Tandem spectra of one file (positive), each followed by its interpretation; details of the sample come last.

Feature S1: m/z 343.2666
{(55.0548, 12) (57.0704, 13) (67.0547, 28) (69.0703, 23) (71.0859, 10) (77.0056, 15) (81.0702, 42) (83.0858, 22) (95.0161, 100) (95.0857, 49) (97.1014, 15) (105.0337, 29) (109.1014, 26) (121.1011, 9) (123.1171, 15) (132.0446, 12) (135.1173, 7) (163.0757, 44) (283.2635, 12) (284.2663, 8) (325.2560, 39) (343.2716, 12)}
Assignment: Likely formula C20H38O2S ([M+H]+, ion C20H39O2S+). This scan alone may not settle the call. (p = 0.71). tR 143 s.
Chance of each structure for C20H38O2S [M+H]+: 0.11 CCCCCC=CCC=CCCCCCCCCS(=O)CCO (in silico); 0.89 something else

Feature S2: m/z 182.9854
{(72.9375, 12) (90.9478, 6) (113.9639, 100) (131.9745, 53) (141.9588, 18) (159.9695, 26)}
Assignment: Likely inorganic or metal-containing ion. (p = 0.80). tR 143 s.

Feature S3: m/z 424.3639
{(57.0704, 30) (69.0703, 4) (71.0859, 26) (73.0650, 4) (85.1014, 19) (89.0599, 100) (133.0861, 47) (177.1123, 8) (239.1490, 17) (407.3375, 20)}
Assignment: [M+NH4]+ of C22H46O6; a weak lead is Laureth-5, CCCCCCCCCCCCOCCOCCOCCOCCOCCO or something close to it. Class: Organooxygen compounds. (p = 0.61). tR 146 s.
Chance of each structure for C22H46O6 [M+NH4]+: 0.61 Laureth-5, CCCCCCCCCCCCOCCOCCOCCOCCOCCO; 0.07 CCCCCC(C)CCCCCOCCOCCOCCOCCOCCO; 0.06 CCCCCCCCC(C)CCOCCOCCOCCOCCOCCO; 0.03 CCCCCCC(C)CCCCOCCOCCOCCOCCOCCO; 0.23 something else

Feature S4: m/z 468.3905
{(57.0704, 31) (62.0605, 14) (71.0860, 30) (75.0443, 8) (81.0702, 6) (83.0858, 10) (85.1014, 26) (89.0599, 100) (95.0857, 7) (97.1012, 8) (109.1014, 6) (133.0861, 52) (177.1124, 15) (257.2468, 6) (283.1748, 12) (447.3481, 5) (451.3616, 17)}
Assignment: [M+NH4]+ of C24H50O7; a weak lead is Hexaethylene glycol monododecyl ether, CCCCCCCCCCCCOCCOCCOCCOCCOCCOCCO or something close to it. (p = 0.52). tR 148 s.
Chance of each structure for C24H50O7 [M+NH4]+: 0.34 Hexaethylene glycol monododecyl ether, CCCCCCCCCCCCOCCOCCOCCOCCOCCOCCO; 0.66 something else

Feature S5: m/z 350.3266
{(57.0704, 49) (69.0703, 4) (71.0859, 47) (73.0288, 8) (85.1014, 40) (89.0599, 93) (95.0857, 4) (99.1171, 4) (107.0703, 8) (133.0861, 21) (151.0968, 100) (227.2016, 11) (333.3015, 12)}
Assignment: [M+NH4]+ of C19H40O4; a weak lead is 2-[2-(2-tridecoxyethoxy)ethoxy]ethanol, CCCCCCCCCCCCCOCCOCCOCCO or something close to it. (p = 0.52). tR 153 s.
Chance of each structure for C19H40O4 [M+NH4]+: 0.35 2-[2-(2-tridecoxyethoxy)ethoxy]ethanol, CCCCCCCCCCCCCOCCOCCOCCO; 0.07 2-[2-[2-(11-methyldodecoxy)ethoxy]ethoxy]ethanol, CC(C)CCCCCCCCCCOCCOCCOCCO; 0.58 something else

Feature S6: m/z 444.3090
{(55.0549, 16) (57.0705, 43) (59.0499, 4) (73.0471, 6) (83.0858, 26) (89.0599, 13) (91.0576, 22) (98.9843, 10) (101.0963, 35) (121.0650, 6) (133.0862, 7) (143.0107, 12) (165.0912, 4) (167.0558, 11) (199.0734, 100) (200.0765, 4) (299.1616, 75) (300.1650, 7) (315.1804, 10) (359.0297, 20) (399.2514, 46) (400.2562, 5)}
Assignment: Likely formula C20H43O7P ([M+NH4]+, ion C20H47NO7P+). (p = 0.85). tR 154 s.

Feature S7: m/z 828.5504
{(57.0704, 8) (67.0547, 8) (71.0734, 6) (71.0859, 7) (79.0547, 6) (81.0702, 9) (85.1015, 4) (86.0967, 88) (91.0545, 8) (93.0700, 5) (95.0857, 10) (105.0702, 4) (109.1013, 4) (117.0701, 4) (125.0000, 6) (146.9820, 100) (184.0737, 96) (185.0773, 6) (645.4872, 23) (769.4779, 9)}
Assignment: Tentative composition C46H80NNaO8P+. (p = 0.85). tR 154 s.

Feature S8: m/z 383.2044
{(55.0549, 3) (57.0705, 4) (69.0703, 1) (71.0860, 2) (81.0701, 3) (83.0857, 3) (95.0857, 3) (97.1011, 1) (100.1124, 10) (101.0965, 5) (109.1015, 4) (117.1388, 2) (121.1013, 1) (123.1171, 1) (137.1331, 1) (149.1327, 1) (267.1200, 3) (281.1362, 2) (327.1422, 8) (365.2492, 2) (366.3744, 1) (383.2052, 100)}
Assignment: Composition C18H32NaO7+; not identified further. This ion alone may not settle the call. (p = 0.91). tR 155 s.

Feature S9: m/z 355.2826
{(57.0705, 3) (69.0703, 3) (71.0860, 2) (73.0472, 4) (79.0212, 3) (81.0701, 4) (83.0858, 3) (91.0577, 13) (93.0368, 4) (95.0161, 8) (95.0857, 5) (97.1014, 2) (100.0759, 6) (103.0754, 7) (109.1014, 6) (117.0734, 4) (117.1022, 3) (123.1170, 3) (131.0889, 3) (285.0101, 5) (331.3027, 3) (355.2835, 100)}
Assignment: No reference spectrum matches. Formula: undetermined. tR 157 s.

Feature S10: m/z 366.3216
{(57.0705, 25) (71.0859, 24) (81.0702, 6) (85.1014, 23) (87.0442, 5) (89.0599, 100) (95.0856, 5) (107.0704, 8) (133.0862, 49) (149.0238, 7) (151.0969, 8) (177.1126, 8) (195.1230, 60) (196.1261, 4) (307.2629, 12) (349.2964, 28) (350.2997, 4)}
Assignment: Main product ions: 349.2964 C19H41O5+, 195.1230 C8H19O5+, 71.0859 C5H11+, 57.0705 C4H9+. [M+NH4]+ of C19H40O5; a weak lead is 2-[2-[2-(2-undecoxyethoxy)ethoxy]ethoxy]ethanol, CCCCCCCCCCCOCCOCCOCCOCCO or something close to it. (p = 0.52). tR 157 s.
Chance of each structure for C19H40O5 [M+NH4]+: 0.31 2-[2-[2-(2-undecoxyethoxy)ethoxy]ethoxy]ethanol, CCCCCCCCCCCOCCOCCOCCOCCO; 0.04 2-[2-[2-[2-(9-methyldecoxy)ethoxy]ethoxy]ethoxy]ethanol, CC(C)CCCCCCCCOCCOCCOCCOCCO; 0.65 something else

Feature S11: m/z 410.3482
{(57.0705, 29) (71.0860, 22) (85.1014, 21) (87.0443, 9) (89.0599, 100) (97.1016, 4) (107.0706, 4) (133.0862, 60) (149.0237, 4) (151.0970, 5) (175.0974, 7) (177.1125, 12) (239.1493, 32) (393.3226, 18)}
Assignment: Fragment formulas: 239.1493 C10H23O6+, 85.1014 C6H13+, 71.0860 C5H11+, 57.0705 C4H9+. [M+NH4]+ of C21H44O6; a weak lead is 2-[2-[2-[2-(2-undecoxyethoxy)ethoxy]ethoxy]ethoxy]ethanol, CCCCCCCCCCCOCCOCCOCCOCCOCCO or something close to it. (p = 0.53). tR 158 s.
Chance of each structure for C21H44O6 [M+NH4]+: 0.34 2-[2-[2-[2-(2-undecoxyethoxy)ethoxy]ethoxy]ethoxy]ethanol, CCCCCCCCCCCOCCOCCOCCOCCOCCO; 0.06 CC(C)CCCCCCCCOCCOCCOCCOCCOCCO; 0.05 CCCCCCCC(C)CCOCCOCCOCCOCCOCCO; 0.05 CCC(C)CCCCCCCOCCOCCOCCOCCOCCO; 0.50 something else

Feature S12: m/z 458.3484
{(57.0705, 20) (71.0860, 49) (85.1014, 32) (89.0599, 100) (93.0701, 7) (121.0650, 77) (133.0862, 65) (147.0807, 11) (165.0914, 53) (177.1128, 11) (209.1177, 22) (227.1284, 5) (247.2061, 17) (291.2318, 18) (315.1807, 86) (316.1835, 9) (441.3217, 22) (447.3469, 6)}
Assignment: Fragment formulas: 315.1807 C16H27O6+, 165.0914 C10H13O2+, 121.0650 C8H9O+, 71.0860 C5H11+. [M+NH4]+ of C25H44O6; a weak lead is CCCCCCCCCc1ccc(OCCOCCOCCOCCOCCO)cc1 or something close to it. Class: Benzene and substituted derivatives. (p = 0.51). tR 158 s.
Chance of each structure for C25H44O6 [M+NH4]+: 0.28 CCCCCCC(C)(C)c1ccc(OCCOCCOCCOCCOCCO)cc1; 0.14 CCCCCCCCCc1ccc(OCCOCCOCCOCCOCCO)cc1; 0.58 something else

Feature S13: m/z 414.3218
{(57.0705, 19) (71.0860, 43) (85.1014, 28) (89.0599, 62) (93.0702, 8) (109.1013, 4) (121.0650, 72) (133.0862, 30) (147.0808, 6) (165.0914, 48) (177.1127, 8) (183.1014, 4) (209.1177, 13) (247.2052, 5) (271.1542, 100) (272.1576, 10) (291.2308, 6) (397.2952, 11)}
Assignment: Main product ions: 271.1542 C14H23O5+, 165.0914 C10H13O2+, 121.0650 C8H9O+, 85.1014 C6H13+, 71.0860 C5H11+, 57.0705 C4H9+. [M+NH4]+ of C23H40O5; a weak lead is nonoxynol 4, CCCCCCCCCc1ccc(OCCOCCOCCOCCO)cc1 or something close to it. (p = 0.51). tR 158 s.
Chance of each structure for C23H40O5 [M+NH4]+: 0.30 CCCCCCC(C)(C)c1ccc(OCCOCCOCCOCCO)cc1; 0.19 nonoxynol 4, CCCCCCCCCc1ccc(OCCOCCOCCOCCO)cc1; 0.51 something else

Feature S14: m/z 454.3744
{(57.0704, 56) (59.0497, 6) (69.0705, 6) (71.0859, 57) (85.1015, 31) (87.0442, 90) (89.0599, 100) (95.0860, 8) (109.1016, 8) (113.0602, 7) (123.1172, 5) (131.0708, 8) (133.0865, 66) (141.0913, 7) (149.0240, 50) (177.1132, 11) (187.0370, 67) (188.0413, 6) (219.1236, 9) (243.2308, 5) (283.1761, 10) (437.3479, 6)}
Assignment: [M+NH4]+ of C23H48O7; a weak lead is CCCCCCCCCCCOCCOCCOCCOCCOCCOCCO or something close to it. (p = 0.61). tR 159 s.
Chance of each structure for C23H48O7 [M+NH4]+: 0.61 CCCCCCCCCCCOCCOCCOCCOCCOCCOCCO; 0.39 something else

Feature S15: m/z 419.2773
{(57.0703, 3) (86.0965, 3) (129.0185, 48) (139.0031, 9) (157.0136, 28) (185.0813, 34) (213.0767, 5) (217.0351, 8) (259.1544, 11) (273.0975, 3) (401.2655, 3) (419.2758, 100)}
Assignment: Tentative composition C20H39N2O7+. This ion alone may not settle the call. (p = 0.60). tR 159 s.

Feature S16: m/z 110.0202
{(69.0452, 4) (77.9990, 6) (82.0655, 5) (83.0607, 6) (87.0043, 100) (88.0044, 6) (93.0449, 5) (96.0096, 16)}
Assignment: Likely magnesium adduct ion: MgC2H4N3O+. This scan alone may not settle the call. (p = 0.90). tR 160 s.

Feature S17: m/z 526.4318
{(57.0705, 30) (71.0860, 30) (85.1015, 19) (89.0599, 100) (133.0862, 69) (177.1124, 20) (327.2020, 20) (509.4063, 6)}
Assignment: Main product ions: 327.2020 C14H31O8+, 71.0860 C5H11+, 57.0705 C4H9+. [M+NH4]+ of C27H56O8; a weak lead is CCCCCCCCCCCCCOCCOCCOCCOCCOCCOCCOCCO or something close to it. (p = 0.69). tR 162 s.
Chance of each structure for C27H56O8 [M+NH4]+: 0.69 CCCCCCCCCCCCCOCCOCCOCCOCCOCCOCCOCCO; 0.04 CC(C)CCCCCCCCCCOCCOCCOCCOCCOCCOCCOCCO; 0.27 something else

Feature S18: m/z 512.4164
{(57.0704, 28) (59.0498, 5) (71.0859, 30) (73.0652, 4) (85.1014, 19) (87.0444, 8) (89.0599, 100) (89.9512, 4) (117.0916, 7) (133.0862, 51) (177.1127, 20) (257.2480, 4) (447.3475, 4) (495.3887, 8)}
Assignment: [M+NH4]+ of C26H54O8; a weak lead is Dodecylheptaglycol, CCCCCCCCCCCCOCCOCCOCCOCCOCCOCCOCCO or something close to it. (p = 0.52). tR 162 s.
Chance of each structure for C26H54O8 [M+NH4]+: 0.32 Dodecylheptaglycol, CCCCCCCCCCCCOCCOCCOCCOCCOCCOCCOCCO; 0.68 something else

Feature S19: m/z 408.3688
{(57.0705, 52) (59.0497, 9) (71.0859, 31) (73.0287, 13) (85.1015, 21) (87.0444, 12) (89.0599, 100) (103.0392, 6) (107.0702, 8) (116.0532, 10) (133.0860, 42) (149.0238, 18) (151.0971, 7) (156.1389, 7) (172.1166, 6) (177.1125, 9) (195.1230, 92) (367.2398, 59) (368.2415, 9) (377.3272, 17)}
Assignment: Fragments: 195.1230 C8H19O5+, 57.0705 C4H9+. [M+NH4]+ of C22H46O5; a weak lead is 2-[2-[2-(2-tetradecoxyethoxy)ethoxy]ethoxy]ethanol, CCCCCCCCCCCCCCOCCOCCOCCOCCO or something close to it. Class: Organooxygen compounds. (p = 0.52). tR 163 s.
Chance of each structure for C22H46O5 [M+NH4]+: 0.38 2-[2-[2-(2-tetradecoxyethoxy)ethoxy]ethoxy]ethanol, CCCCCCCCCCCCCCOCCOCCOCCOCCO; 0.62 something else

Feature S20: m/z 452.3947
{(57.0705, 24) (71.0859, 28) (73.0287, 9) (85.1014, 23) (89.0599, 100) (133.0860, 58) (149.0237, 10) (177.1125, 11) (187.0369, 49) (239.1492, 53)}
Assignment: [M+NH4]+ of C24H50O6; a weak lead is CCCCCCCCCCCCCCOCCOCCOCCOCCOCCO or something close to it. Class: Organooxygen compounds. (p = 0.52). tR 164 s.
Chance of each structure for C24H50O6 [M+NH4]+: 0.42 CCCCCCCCCCCCCCOCCOCCOCCOCCOCCO; 0.58 something else

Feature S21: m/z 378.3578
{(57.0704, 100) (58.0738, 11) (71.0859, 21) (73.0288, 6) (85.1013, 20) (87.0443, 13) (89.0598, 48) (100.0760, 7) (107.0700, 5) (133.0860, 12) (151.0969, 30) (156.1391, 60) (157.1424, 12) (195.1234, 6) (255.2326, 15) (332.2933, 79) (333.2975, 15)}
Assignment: Composition C21H48NO4+; not identified further. This scan alone may not settle the call. (p = 0.90). tR 165 s.

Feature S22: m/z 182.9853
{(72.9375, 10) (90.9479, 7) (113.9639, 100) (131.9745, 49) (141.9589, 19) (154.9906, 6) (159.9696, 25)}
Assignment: Likely inorganic or metal-containing ion. (p = 0.80). tR 166 s.
